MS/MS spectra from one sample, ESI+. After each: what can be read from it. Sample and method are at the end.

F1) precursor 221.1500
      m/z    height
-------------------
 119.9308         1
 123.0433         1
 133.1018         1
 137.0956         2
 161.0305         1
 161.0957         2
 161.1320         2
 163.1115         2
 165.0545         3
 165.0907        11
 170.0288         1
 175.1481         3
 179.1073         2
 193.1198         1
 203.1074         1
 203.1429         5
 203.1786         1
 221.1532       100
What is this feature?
Neutral losses: C2H4 to 193.1198. Observed at 658 s.

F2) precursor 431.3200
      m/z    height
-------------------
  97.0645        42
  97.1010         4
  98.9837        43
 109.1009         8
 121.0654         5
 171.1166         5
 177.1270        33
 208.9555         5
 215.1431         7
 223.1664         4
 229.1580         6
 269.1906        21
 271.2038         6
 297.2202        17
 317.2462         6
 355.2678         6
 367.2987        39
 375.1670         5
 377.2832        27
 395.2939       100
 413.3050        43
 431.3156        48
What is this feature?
Fragments with one fitting formula: 171.1166 C13H15+, 109.1009 C8H13+. Observed at 678 s.

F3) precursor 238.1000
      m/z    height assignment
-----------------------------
  91.9904         1
 106.9789         1
 116.9675         3
 117.9705         1
 125.0149         8 C7H6Cl+
 133.0180         1
 138.1649         1
 152.0253         2 C8H7ClN+ (loss of C5H10O)
 153.1536         1
 163.0310         1 C10H8Cl+ (loss of C3H9NO)
 179.0620        11 C11H12Cl+ (loss of C2H5NO)
 189.0476         1
 195.0361         2
 196.0390         5
 207.0569        26 C12H12ClO+ (loss of CH5N)
 220.0884        26 C13H15ClN+ (loss of H2O)
 223.9774         1
 238.0991       100 C13H17ClNO+ (precursor)
Best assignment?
Likely Ketamine, CNC1(c2ccccc2Cl)CCCCC1=O or a close isomer (C13H16ClNO, [M+H]+). (p = 0.88). Observed at 694 s.
Possible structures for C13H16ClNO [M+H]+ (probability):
  0.39 Ketamine, CNC1(c2ccccc2Cl)CCCCC1=O
  0.10 1-(2-Chloro-N-methylbenzimidoyl)cyclopentanol, CN=C(c1ccccc1Cl)C1(O)CCCC1
  0.05 1-(2-chlorophenyl)-2-methyliminocyclohexan-1-ol, CN=C1CCCCC1(O)c1ccccc1Cl
  0.46 not listed

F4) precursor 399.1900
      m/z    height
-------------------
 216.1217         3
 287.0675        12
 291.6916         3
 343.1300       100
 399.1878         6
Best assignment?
Ranked ion formulas (unconfirmed): C22H27N2O5+ 0.60. Top candidate: [M+H]+ of C22H26N2O5. If C22H27N2O5+: fragment formulas: 343.1300 C18H19N2O5+, 287.0675 C14H11N2O5+. Observed at 697 s.

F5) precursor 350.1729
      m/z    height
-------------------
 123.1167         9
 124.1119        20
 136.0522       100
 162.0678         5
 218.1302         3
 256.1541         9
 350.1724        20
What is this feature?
Fragments with one fitting formula: 124.1119 C8H14N+, 123.1167 C9H15+. Observed at 701 s.

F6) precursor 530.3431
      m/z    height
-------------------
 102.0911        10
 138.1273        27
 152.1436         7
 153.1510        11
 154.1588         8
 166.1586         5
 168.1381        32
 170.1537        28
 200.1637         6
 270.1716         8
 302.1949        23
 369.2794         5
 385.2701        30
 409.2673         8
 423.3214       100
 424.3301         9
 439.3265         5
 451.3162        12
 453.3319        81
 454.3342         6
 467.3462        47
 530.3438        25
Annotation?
Fragments with one fitting formula: 154.1588 C10H20N+, 152.1436 C10H18N+, 138.1273 C9H16N+. Observed at 704 s.

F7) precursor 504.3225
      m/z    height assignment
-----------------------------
  91.0542         4
  93.0694        13   C7H9+
 132.1367         3
 195.8005         3
 215.8546         3
 281.0014         3
 293.2873         3
 319.1087        16 C17H20O4P+
 329.0974         3
 375.1716       100 C21H28O4P+
 419.2414         3
 431.2336        15 C25H36O4P+ (loss of C4H11N)
 460.8675         3
 466.1616         3
What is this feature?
C29H47NO4P+; most likely C29H43O4P as [M+NH4]+. No structure assigned. (p = 0.70). Observed at 714 s.
Possible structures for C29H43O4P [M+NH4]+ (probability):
  0.35 CC(C)(C)c1cc2c(c(C(C)(C)C)c1)OP(=O)(O)Oc1c(cc(C(C)(C)C)cc1C(C)(C)C)C2
  0.65 not listed

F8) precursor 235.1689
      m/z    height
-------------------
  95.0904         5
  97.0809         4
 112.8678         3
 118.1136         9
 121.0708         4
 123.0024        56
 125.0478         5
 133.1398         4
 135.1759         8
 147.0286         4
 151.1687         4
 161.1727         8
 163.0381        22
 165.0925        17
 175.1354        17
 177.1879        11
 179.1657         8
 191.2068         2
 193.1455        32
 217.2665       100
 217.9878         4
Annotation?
Ion formula probably C15H23O2+. A better scan would help confirm this. Much of the strong signal is not assigned to this ion. Observed at 732 s.

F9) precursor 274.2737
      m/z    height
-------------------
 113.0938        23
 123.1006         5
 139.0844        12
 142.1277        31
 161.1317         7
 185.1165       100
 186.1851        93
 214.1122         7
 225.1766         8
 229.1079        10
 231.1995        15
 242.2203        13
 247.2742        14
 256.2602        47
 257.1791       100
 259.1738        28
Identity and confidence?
The ion is C16H36NO2+. Much of the strong signal is not assigned to this ion. Observed at 743 s.

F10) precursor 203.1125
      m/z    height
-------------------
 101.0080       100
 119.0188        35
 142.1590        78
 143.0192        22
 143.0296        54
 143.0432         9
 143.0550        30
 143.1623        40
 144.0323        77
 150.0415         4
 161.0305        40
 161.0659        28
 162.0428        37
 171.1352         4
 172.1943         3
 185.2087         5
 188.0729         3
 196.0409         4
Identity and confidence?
Neutral losses: C3H6 to 161.0659. Observed at 749 s.

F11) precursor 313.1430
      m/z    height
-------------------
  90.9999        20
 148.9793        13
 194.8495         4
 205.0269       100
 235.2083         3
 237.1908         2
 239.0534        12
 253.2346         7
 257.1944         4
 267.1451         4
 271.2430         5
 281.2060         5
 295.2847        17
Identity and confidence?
The ion is C19H21O4+. A better scan would help confirm this. Much of the strong signal is not assigned to this ion. Observed at 755 s.

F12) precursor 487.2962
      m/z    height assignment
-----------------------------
  97.0320         5
 123.1168         8  C9H15+
 143.1711         6
 181.0199         5
 216.2074         5
 276.7050         5
 319.1080        22 C17H20O4P+
 375.1715       100 C21H28O4P+
 431.2339        18 C25H36O4P+ (loss of C4H8)
Annotation?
C29H44O4P+; most likely C29H43O4P as [M+H]+. No structure assigned. (p = 0.90). Observed at 774 s.
Possible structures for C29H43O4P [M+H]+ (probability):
  0.32 CC(C)(C)c1cc2c(c(C(C)(C)C)c1)OP(=O)(O)Oc1c(cc(C(C)(C)C)cc1C(C)(C)C)C2
  0.04 CC(C)(C)c1ccc2c(C(C)(C)C)c1Cc1c(C(C)(C)C)ccc(c1C(C)(C)C)OP(=O)(O)O2
  0.04 COP1(=O)Oc2c(cc(C(C)(C)C)cc2C(C)(C)C)-c2cc(C(C)(C)C)cc(C(C)(C)C)c2O1
  0.04 CC(C)(C)c1cc2c(c(C(C)(C)C)c1)Cc1c(cc(C(C)(C)C)cc1C(C)(C)C)OP(=O)(O)O2
  0.56 not listed

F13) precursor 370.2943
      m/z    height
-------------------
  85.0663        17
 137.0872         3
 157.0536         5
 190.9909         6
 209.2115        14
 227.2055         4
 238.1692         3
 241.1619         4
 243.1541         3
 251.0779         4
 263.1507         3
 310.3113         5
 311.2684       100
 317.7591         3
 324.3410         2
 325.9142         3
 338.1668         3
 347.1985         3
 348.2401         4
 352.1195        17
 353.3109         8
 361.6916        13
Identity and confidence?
Ion formula probably C21H40NO4+. Much of the strong signal is not assigned to this ion. Observed at 778 s.

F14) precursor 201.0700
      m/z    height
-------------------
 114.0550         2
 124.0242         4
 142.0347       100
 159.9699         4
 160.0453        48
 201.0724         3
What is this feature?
Reads as magnesium adduct ion (MgC6H13N2O4+). (p = 0.81). Observed at 778 s.

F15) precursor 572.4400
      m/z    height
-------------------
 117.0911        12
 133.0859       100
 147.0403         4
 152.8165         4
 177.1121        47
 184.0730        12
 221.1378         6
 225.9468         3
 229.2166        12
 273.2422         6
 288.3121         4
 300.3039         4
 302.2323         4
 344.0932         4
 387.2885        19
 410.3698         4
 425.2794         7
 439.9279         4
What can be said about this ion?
Ranked ion formulas (unconfirmed): C34H58N3O4+ 0.20. Fragments with one fitting formula: 133.0859 C6H13O3+, 117.0911 C6H13O2+. Observed at 792 s.

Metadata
Sample origin: Papio anubis
Instrument: LTQ Orbitrap Velos (Thermo Scientific)
Material: fetal cardiac tissue
Project: MetaboLights MTBLS426 - GNPS Sexual dimorphism in the fetal cardiac response to maternal nutrient restriction.
Tags: Papio anubis
Accession: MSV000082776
